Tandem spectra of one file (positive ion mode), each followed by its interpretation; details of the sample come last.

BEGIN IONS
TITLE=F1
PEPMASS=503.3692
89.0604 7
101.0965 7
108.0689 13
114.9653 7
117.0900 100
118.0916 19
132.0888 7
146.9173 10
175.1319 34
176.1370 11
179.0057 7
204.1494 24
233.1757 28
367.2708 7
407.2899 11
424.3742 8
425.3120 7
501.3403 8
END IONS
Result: Best ion formula, uncertain: C31H51O5+. A better scan would help confirm this. It comes off at 405 s.
Annotated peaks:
- 101.0965 = C6H13O+
- 117.0900 = C6H13O2+
- 175.1319 = C9H19O3+
- 204.1494 = C14H20O+•
- 233.1757 = C12H25O4+

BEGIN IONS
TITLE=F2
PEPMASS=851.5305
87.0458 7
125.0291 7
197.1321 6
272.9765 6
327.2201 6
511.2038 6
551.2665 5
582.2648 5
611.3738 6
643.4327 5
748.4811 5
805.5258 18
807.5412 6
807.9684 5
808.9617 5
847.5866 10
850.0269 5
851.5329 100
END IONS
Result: Neutral losses: CO2 to 807.5412, CH2O2 to 805.5258. No formula scored well. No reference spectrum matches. It comes off at 413 s.

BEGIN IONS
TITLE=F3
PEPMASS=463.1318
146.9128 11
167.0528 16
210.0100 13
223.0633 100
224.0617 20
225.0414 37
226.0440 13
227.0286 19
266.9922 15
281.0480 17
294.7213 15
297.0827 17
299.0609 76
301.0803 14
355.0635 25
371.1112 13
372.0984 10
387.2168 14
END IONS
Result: Neutral losses: C6H10O5 to 301.0803. No formula scored well. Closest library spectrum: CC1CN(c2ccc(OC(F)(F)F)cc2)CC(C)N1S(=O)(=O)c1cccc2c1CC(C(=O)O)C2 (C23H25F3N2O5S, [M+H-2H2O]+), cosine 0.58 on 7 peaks; too weak to name it. It comes off at 419 s.

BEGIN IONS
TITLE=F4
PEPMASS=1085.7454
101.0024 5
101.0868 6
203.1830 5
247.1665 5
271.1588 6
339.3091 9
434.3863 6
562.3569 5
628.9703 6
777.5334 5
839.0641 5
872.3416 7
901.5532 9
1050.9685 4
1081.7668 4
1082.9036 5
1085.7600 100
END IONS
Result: Best ion formula, uncertain: C54H110NaO19+. This ion alone may not settle the call. It comes off at 419 s.

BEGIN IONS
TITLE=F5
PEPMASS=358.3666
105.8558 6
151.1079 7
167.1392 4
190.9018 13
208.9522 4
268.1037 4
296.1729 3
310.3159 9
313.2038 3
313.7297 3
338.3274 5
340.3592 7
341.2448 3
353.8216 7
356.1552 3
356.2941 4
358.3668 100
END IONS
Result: Best ion formula, uncertain: C22H48NO2+. A better scan would help confirm this. It comes off at 558 s.

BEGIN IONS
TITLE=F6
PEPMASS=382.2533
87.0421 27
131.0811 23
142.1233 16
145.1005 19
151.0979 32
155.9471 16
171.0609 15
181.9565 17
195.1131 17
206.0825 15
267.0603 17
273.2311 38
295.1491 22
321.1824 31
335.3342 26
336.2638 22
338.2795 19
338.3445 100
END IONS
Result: Fragments with one fitting formula: 145.1005 C11H13+, 142.1233 C8H16NO+, 131.0811 C5H11N2O2+. No formula scored well. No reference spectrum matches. It comes off at 562 s.

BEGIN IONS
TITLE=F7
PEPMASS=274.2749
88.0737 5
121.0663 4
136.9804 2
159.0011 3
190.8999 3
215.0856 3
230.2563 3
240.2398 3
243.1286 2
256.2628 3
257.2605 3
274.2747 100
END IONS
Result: Best ion formula, uncertain: C16H36NO2+. It comes off at 594 s.

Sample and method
Mass spectrometer: maXis
Study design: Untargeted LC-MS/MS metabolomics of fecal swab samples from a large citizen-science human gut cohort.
Sample metadata: run type: blank
Title: AmericanGut3K dataset
